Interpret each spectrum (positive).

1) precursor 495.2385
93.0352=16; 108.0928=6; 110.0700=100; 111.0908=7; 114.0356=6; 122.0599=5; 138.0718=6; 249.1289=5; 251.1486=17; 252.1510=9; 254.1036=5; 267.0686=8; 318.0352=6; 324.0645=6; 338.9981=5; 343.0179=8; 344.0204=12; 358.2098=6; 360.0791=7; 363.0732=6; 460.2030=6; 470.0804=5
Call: Small ions: 122.0599 C7H8NO+, 111.0908 C6H11N2+. No confident formula. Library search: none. Observed at 3.2 min.

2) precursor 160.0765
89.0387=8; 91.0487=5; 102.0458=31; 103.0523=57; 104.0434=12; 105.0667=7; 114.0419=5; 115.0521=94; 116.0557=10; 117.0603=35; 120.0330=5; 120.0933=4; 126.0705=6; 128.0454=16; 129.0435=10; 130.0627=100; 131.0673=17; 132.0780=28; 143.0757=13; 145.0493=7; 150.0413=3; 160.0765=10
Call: Best ion formula, uncertain: C10H10NO+. A better scan would help confirm this. Some main peaks are unassigned, so the spectrum may be mixed. Observed at 3.3 min.

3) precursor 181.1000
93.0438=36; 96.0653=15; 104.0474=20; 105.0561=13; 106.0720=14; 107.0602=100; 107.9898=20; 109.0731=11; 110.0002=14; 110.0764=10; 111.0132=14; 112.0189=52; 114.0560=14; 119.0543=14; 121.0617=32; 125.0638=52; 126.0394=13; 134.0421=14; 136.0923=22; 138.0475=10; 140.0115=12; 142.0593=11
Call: No confident formula. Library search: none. Observed at 3.4 min.

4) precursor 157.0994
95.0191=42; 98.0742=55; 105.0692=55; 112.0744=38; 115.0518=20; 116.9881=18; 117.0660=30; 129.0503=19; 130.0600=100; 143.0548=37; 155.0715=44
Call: Precursor loses C3H6 to 115.0518. Small ions: 105.0692 C8H9+. No confident formula. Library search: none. Observed at 3.5 min.

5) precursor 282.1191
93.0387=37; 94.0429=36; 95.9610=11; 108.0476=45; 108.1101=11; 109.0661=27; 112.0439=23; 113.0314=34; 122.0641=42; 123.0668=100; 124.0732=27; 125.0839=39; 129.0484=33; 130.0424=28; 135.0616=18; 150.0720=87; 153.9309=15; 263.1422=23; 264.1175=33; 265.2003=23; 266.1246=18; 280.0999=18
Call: Best ion formula, uncertain: C11H16N5O4+. A better scan would help confirm this. Some main peaks are unassigned, so the spectrum may be mixed. Observed at 3.5 min.

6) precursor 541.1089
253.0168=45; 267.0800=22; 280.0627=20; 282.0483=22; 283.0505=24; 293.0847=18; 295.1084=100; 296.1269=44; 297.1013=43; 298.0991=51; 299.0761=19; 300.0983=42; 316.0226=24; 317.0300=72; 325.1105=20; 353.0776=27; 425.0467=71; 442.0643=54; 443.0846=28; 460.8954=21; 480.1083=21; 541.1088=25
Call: No confident formula. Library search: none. Observed at 3.6 min.

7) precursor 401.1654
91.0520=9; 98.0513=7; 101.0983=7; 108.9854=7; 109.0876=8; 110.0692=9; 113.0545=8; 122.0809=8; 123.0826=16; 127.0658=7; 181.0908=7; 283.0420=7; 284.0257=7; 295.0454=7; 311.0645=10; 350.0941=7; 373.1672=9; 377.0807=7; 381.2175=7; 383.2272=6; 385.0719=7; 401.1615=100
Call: Precursor loses CO to 373.1672. Small ions: 122.0809 C4H12NO3+. No confident formula. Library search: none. Observed at 3.6 min.

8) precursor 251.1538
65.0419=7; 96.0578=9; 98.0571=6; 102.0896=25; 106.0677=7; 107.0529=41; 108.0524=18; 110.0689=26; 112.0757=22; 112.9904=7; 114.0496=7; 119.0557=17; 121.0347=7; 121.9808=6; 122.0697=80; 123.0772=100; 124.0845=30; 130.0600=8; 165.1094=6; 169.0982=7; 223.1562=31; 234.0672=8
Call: Precursor loses CO to 223.1562. No confident formula. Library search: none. Observed at 3.6 min.

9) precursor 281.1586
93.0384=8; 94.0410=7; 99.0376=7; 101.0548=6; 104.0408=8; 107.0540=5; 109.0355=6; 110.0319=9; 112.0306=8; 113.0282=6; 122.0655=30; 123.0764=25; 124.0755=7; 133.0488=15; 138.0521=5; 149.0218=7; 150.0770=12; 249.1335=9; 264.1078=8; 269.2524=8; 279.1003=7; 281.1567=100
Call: Small ions: 124.0755 C7H10NO+. No confident formula. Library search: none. Observed at 3.6 min.

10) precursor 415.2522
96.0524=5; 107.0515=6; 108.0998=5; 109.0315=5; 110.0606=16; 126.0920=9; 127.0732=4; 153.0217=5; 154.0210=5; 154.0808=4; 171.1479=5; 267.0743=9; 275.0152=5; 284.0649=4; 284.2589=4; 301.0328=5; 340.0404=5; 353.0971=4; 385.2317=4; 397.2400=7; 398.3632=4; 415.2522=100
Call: Precursor loses H2O to 397.2400. Small ions: 110.0606 C6H8NO+. No confident formula. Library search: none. Observed at 3.6 min.

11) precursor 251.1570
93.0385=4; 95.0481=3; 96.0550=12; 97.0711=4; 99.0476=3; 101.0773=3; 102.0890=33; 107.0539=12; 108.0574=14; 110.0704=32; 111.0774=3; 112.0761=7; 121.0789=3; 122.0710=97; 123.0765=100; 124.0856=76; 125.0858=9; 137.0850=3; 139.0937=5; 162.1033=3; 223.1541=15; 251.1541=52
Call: Small ions: 124.0856 C6H10N3+, 110.0704 C5H8N3+. Possible markers: 110.0704 (histidine immonium). No confident formula. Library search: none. Observed at 3.7 min.

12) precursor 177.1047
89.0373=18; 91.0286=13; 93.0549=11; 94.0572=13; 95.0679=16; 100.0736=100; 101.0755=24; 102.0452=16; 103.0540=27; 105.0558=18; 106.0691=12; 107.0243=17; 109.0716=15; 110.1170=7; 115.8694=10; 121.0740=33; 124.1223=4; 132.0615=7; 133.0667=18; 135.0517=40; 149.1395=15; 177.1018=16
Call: No confident formula. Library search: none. Observed at 3.8 min.

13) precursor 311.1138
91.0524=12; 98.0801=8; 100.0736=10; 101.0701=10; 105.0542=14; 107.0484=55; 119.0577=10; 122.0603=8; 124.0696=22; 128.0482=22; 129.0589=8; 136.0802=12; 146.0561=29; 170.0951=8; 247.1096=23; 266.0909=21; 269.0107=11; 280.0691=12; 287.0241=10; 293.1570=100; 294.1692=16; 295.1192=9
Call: Precursor loses CH5N to 280.0691, CH3NO to 266.0909. Small ions: 170.0951 C12H12N+, 128.0482 C9H6N+, 122.0603 C7H8NO+, 105.0542 C4H9O3+, 101.0701 C4H9N2O+. No confident formula. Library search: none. Observed at 3.8 min.

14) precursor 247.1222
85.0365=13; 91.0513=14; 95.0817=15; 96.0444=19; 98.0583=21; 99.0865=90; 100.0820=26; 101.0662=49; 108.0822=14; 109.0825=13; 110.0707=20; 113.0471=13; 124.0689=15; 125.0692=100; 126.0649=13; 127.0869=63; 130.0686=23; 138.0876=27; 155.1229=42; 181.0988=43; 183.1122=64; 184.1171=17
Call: Small ions: 127.0869 C6H11N2O+, 126.0649 C5H8N3O+, 96.0444 C5H6NO+. No confident formula. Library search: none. Observed at 3.9 min.

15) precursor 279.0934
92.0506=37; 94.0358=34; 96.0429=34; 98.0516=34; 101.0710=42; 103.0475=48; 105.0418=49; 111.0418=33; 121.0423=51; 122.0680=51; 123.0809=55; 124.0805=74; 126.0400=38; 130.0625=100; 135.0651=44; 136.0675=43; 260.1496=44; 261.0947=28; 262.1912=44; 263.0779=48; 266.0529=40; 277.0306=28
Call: Small ions: 101.0710 C4H9N2O+. No confident formula. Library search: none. Observed at 4.0 min.

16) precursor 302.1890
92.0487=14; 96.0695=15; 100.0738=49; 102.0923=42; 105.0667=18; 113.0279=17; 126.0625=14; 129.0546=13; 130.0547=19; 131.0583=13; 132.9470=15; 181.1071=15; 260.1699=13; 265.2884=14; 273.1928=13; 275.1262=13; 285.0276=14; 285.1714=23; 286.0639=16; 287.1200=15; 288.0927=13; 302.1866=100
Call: Small ions: 92.0487 C6H6N+. No confident formula. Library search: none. Observed at 4.0 min.

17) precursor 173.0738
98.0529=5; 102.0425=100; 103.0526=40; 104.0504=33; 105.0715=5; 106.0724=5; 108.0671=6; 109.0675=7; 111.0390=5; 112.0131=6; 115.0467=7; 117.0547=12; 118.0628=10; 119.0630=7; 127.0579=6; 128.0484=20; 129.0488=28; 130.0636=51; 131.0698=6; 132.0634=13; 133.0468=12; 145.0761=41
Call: No confident formula. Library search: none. Observed at 4.0 min.

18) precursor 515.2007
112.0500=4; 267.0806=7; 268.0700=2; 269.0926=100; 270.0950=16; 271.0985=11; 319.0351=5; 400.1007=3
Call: No confident formula. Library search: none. Observed at 4.1 min.

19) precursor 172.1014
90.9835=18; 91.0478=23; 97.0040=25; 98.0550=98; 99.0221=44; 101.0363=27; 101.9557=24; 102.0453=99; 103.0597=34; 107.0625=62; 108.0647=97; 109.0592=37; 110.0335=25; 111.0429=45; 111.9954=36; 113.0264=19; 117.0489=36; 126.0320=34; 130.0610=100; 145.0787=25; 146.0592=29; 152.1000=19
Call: Precursor loses C3H9N to 113.0264. No confident formula. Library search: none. Observed at 4.1 min.

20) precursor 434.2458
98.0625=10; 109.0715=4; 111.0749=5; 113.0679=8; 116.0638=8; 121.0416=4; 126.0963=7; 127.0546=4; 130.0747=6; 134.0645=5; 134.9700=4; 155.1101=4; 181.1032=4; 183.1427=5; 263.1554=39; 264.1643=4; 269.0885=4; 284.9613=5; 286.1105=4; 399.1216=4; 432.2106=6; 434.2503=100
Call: Small ions: 127.0546 C10H7+. No confident formula. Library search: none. Observed at 4.1 min.

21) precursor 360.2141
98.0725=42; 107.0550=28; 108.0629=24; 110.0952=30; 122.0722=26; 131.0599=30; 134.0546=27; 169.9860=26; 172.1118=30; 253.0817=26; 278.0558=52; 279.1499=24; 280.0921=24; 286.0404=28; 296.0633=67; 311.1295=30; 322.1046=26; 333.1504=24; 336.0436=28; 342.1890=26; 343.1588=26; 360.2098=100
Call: Small ions: 110.0952 C7H12N+. No confident formula. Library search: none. Observed at 4.1 min.

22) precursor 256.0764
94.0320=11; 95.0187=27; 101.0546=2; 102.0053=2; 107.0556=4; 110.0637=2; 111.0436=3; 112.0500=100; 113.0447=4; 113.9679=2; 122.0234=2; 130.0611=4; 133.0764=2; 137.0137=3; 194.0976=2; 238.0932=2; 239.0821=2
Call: Formula candidates: C10H14N3O3S+ (51% of fragment height). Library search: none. Observed at 4.4 min.

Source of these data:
Sample origin: Paracoccus homiensis
Instrument: micrOTOF-Q II
Preparation in this study: Cultures in A1 liquid medium extracted with ethyl acetate; reverse phase C18 LC-MS on micrOTOF-Q II, electrospray positive mode.
Run details: insecticidal activity class: C; extract: ethyl acetate; medium: A1 liquid medium; material: bacterial culture extract; method: C18 reverse phase, ESI positive, micrOTOF-Q II
Data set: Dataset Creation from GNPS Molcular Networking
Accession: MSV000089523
